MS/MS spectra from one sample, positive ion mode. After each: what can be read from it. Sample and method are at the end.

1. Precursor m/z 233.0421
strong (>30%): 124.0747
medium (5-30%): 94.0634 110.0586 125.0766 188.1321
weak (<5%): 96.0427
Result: Ion formula probably C10H10NaO5+. This ion alone may not settle the call. Much of the strong signal is not assigned to this ion. It comes off at 0.3 min.

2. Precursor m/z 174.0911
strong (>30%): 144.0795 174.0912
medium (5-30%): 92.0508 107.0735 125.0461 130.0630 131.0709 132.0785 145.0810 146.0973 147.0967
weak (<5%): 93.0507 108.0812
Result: Ion formula probably C11H12NO+. This scan alone may not settle the call. It comes off at 0.6 min.

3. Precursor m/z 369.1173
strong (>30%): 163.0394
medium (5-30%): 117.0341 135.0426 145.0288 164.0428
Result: Likely formula C17H20O9 ([M+H]+, ion C17H21O9+). Likely class: Cinnamic acids and derivatives. Estimated probability 0.99. It comes off at 3.0 min.
Fragment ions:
  163.0394 = C9H7O3+
  145.0288 = C9H5O2+
  135.0426 = C8H7O2+
Candidates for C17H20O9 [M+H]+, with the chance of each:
  Methyl chlorogenate, COC(=O)C1(O)CC(O)C(O)C(OC(=O)C=Cc2ccc(O)c(O)c2)C1, p=0.30
  Methyl-4-O-caffeoylquinate, COC(=O)C1(O)CC(O)C(OC(=O)C=Cc2ccc(O)c(O)c2)C(O)C1, p=0.11
  3-O-caffeoyl-1-methylquinic acid, COC1(C(=O)O)CC(O)C(O)C(OC(=O)C=Cc2ccc(O)c(O)c2)C1, p=0.07
  COC1(C(=O)O)CC(O)C(OC(=O)C=Cc2ccc(O)c(O)c2)C(O)C1, p=0.03
  COC1(C(=O)O)CCC(OC(=O)C=Cc2ccc(O)c(O)c2)C(O)C1O, p=0.03
  other, p=0.46

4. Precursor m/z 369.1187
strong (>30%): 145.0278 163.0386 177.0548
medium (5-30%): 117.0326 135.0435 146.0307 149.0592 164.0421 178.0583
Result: [M+H]+ of C17H20O9; best candidate, uncertain: 3-O-Feruloylquinic acid, COc1cc(C=CC(=O)OC2CC(O)(C(=O)O)CC(O)C2O)ccc1O. Likely class: Organooxygen compounds. Estimated probability 0.54. It comes off at 3.4 min.
Fragment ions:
  177.0548 = C10H9O3+ (C7H12O6 lost)
  163.0386 = C9H7O3+
  149.0592 = C9H9O2+
  145.0278 = C9H5O2+
  135.0435 = C8H7O2+
  117.0326 = C8H5O+
Candidates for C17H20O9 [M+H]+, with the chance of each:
  3-O-Feruloylquinic acid, COc1cc(C=CC(=O)OC2CC(O)(C(=O)O)CC(O)C2O)ccc1O, p=0.54
  COc1ccc(C=CC(=O)OC2CC(O)(C(=O)O)CC(O)C2O)cc1O, p=0.08
  4-Feruloylquinic acid, COc1cc(C=CC(=O)OC2C(O)CC(O)(C(=O)O)CC2O)ccc1O, p=0.04
  other, p=0.34

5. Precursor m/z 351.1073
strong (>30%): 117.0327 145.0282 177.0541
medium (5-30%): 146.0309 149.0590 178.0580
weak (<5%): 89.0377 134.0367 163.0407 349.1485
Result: Ion formula C17H19O8+; adduct and structure open. Likely class: Cinnamic acids and derivatives. Estimated probability 1.00. It comes off at 3.9 min.
Fragment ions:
  177.0541 = C10H9O3+ (C7H10O5 lost)
  149.0590 = C9H9O2+
  145.0282 = C9H5O2+
  117.0327 = C8H5O+
Candidates, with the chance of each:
  3-O-Feruloylquinic acid, COc1cc(C=CC(=O)OC2CC(O)(C(=O)O)CC(O)C2O)ccc1O as [M+H-H2O]+, p=0.30
  3-Feruloyl-1,5-quinolactone, COc1cc(C=CC(=O)OC2CC3(O)CC(OC3=O)C2O)ccc1O as [M+H]+, p=0.10
  4-Feruloyl-1,5-quinolactone, COc1cc(C=CC(=O)OC2C(O)CC3(O)CC2OC3=O)ccc1O as [M+H]+, p=0.08
  4-Feruloylquinic acid, COc1cc(C=CC(=O)OC2C(O)CC(O)(C(=O)O)CC2O)ccc1O as [M+H-H2O]+, p=0.07
  COc1cc(C=CC(=O)OC2CC(C(=O)O)=CC(O)C2O)ccc1O as [M+H]+, p=0.04
  other, p=0.41

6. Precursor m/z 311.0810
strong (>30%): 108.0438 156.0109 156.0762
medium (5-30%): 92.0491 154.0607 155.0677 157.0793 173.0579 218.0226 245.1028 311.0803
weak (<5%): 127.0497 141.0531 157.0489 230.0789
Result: [M+H]+ of C12H14N4O4S, probably Sulfadimethoxine, COc1cc(NS(=O)(=O)c2ccc(N)cc2)nc(OC)n1. Likely class: Benzene and substituted derivatives. Estimated probability 0.79. It comes off at 4.4 min.
Fragment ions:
  311.0803 = C12H15N4O4S+ (precursor)
  245.1028 = C12H13N4O2+ (H2O2S lost)
  218.0226 = C6H8N3O4S+ (C6H7N lost)
  156.0762 = C6H10N3O2+ (C6H5NO2S lost)
  156.0109 = C6H6NO2S+ (C6H9N3O2 lost)
  154.0607 = C6H8N3O2+ (C6H7NO2S lost)
  127.0497 = C5H7N2O2+ (C7H8N2O2S lost)
  108.0438 = C6H6NO+
  92.0491 = C6H6N+
Candidates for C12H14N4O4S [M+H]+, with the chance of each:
  Sulfadimethoxine, COc1cc(NS(=O)(=O)c2ccc(N)cc2)nc(OC)n1, p=0.79
  sulphamoprine, COc1cc(OC)nc(NS(=O)(=O)c2ccc(N)cc2)n1, p=0.09
  Sulfadoxine, COc1ncnc(NS(=O)(=O)c2ccc(N)cc2)c1OC, p=0.05
  other, p=0.07

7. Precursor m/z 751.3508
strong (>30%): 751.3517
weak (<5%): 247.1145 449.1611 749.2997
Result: Ion formula probably C36H56NaO15+. Estimated probability 0.61. It comes off at 4.6 min.
Fragment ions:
  751.3517 = C36H56NaO15+ (precursor)
  247.1145 = C9H20NaO6+
Candidates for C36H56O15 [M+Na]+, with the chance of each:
  C=C1C2CCC3C4(C)CC(OC5OC(CO)C(O)C(OC6OC(CO)C(O)C(O)C6O)C5OC(=O)CC(C)C)CC(C(=O)O)C4CCC3(C2)C1O, p=0.21
  C=C1C2CCC3C4(C)CC(OC5OC(CO)C(OC6OC(CO)C(O)C(O)C6O)C(O)C5OC(=O)CC(C)C)CC(C(=O)O)C4CCC3(C2)C1O, p=0.03
  other, p=0.76

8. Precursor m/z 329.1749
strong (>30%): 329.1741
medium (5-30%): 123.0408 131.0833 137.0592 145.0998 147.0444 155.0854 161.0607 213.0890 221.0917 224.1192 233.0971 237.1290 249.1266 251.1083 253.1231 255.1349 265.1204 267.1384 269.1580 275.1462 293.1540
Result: Likely formula C20H24O4 ([M+H]+, ion C20H25O4+). It comes off at 4.8 min.

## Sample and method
Source given for the study: food metagenome
Instrument: maXis
Sample metadata: method: C18 reversed-phase UHPLC, maXis Impact, positive mode; material: coffee; extract: ethanol
Title: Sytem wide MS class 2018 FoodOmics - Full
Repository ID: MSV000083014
